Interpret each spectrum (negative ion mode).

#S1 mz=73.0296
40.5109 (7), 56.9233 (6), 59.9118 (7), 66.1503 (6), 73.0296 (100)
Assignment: Tentative composition C3H5O2-. A better scan would help confirm this. Observed at 11.0 min. Energy setting: 77.

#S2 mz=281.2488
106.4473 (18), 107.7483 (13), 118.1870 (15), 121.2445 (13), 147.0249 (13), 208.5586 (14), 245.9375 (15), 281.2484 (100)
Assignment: The ion is C18H33O2-. A better scan would help confirm this. Observed at 11.1 min. Energy setting: 77.

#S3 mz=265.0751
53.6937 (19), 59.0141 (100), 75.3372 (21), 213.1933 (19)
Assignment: The ion is C10H17O6S-. A better scan would help confirm this. Estimated probability 0.92. Observed at 11.1 min. Energy setting: 77.
Peaks:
  59.0141: C2H3O2-

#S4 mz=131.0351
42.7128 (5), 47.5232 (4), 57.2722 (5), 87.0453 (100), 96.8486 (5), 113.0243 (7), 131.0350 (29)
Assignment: The ion is C5H7O4-. Likely class: Fatty Acyls. Estimated probability 1.00. Observed at 11.0 min. Energy setting: 77.
Peaks:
  87.0453: C4H7O2- loss of CO2
  113.0243: C5H5O3- loss of H2O
  131.0350: C5H7O4- precursor

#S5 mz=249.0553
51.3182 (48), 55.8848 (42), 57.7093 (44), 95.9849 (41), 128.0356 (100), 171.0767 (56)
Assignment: [M-H]- of C8H14N2O5S; best candidate, uncertain: gamma-Glutamylcysteine, NC(CCC(=O)NC(CS)C(=O)O)C(=O)O. Likely class: Carboxylic acids and derivatives. Estimated probability 0.68. Observed at 11.1 min. Energy setting: 77.
Peaks:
  95.9849: C4O3-•
  128.0356: C5H6NO3-
  171.0767: C7H11N2O3- loss of CH2O2S
Possible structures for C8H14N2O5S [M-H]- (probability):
  gamma-Glutamylcysteine, NC(CCC(=O)NC(CS)C(=O)O)C(=O)O 68%
  glutamylcysteine, NC(CCC(=O)O)C(=O)NC(CS)C(=O)O 3%
  not listed 29%

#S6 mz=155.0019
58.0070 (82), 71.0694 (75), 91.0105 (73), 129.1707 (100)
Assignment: Tentative composition C3H7O5S-. A better scan would help confirm this. Observed at 11.1 min. Energy setting: 77.

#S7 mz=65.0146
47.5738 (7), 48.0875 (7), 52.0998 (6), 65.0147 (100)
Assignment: The ion is C3HN2-. A better scan would help confirm this. Observed at 11.1 min. Energy setting: 77.

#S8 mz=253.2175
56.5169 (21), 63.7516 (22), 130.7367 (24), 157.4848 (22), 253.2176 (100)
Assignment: The ion is C16H29O2-. A better scan would help confirm this. Observed at 11.1 min. Energy setting: 77.

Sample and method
Organism or sample type: Escherichia coli
Instrument: Thermo Orbitrap Exploris 240
Preparation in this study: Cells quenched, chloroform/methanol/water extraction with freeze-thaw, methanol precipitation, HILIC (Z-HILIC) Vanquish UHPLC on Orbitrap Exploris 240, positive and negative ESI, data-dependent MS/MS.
Strain: clinical isolate
Time: 4 h
Material: bacterial cell pellet
Dose: 4x MIC
Title: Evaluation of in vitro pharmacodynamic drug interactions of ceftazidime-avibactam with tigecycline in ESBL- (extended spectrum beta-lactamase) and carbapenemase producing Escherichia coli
